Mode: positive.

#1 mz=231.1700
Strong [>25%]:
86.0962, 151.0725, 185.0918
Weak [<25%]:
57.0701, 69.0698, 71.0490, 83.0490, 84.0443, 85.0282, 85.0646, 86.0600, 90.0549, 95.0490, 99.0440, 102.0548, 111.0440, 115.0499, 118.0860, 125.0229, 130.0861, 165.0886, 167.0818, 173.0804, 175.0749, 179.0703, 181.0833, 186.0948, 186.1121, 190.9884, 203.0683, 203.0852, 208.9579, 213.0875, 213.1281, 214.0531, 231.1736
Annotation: Fragment formulas: 130.0861 C6H12NO2+, 115.0499 C4H7N2O2+, 86.0962 C5H12N+. The ion is C11H23N2O3+. It comes off at 0.6 min.

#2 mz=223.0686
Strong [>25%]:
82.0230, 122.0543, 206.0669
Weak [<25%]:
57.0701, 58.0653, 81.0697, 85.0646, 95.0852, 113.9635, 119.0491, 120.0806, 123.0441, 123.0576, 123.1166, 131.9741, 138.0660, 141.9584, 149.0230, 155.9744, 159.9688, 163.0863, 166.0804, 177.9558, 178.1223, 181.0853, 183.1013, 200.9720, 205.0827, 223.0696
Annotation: The ion is C8H12N2NaO4+. Another ion of the same compound would help confirm this. It comes off at 0.6 min.

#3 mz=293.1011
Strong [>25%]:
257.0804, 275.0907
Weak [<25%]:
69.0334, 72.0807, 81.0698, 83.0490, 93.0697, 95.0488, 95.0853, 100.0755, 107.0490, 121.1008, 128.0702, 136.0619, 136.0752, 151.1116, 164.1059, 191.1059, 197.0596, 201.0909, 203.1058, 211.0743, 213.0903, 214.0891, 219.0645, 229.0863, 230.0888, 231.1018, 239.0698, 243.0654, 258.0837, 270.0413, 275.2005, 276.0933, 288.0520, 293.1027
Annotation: [M+H]+ of C15H16O6, probably Altenuene, COc1cc(O)c2c(c1)C1=CC(O)C(O)CC1(C)OC2=O. It comes off at 0.6 min.
Candidates for C15H16O6 [M+H]+, with the chance of each: Altenuene, COc1cc(O)c2c(c1)C1=CC(O)C(O)CC1(C)OC2=O, p=0.89; other, p=0.11

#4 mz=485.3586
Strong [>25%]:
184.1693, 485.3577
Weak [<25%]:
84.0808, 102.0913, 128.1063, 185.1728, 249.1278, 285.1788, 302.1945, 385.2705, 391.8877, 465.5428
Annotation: Best ion formula, uncertain: C26H49N2O6+. It comes off at 0.6 min.
Candidates for C26H48N2O6 [M+H]+, with the chance of each: CC1(C)CC(O)CC(C)(C)N1CCOC(=O)CCC(=O)OCCN1C(C)(C)CC(O)CC1(C)C (in silico), p=0.16; other, p=0.84

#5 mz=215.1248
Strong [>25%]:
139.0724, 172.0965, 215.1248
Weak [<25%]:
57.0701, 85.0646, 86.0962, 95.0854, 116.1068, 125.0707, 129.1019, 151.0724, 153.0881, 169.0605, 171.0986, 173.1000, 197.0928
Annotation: Tentatively 2-N,4-N-bis(methoxymethyl)-1,3,5-triazine-2,4,6-triamine, COCNc1nc(N)nc(NCOC)n1 (C7H14N6O2, [M+H]+). Likely class: Triazines. It comes off at 0.6 min.
Candidates for C7H14N6O2 [M+H]+, with the chance of each: 2-N,4-N-bis(methoxymethyl)-1,3,5-triazine-2,4,6-triamine, COCNc1nc(N)nc(NCOC)n1, p=0.65; 2-N,2-N-bis(methoxymethyl)-1,3,5-triazine-2,4,6-triamine, COCN(COC)c1nc(N)nc(N)n1, p=0.10; other, p=0.25

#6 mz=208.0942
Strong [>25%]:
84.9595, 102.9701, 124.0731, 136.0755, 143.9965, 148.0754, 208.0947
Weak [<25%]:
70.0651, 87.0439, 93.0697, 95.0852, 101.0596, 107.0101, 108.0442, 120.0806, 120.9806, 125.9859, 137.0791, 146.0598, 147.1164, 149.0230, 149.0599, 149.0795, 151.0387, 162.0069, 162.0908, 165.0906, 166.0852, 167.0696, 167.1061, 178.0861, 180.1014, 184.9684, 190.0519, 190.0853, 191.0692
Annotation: The ion is C9H15NNaO3+. Another ion of the same compound would help confirm this. It comes off at 0.6 min.

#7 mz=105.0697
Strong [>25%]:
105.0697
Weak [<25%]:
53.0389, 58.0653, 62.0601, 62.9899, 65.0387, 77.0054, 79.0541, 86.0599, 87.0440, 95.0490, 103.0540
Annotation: The ion is C8H9+. It comes off at 0.6 min.

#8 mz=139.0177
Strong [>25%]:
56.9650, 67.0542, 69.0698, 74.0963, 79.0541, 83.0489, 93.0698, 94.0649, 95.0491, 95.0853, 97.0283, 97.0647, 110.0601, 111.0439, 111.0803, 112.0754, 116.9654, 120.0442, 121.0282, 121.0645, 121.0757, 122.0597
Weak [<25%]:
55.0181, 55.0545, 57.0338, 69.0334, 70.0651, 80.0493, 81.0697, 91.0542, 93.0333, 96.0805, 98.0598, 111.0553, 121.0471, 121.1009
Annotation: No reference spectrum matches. No formula scored well. Fragments with one fitting formula: 57.0338 C3H5O+, 55.0545 C4H7+. It comes off at 0.6 min.

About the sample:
Organism: Alternaria
Mass spectrometer: Q Exactive
Time: 3 weeks
Material: fungal culture extract
Extract: ethyl acetate
Method: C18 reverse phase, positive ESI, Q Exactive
Study: Chemical and Genetic Fungal Diversity
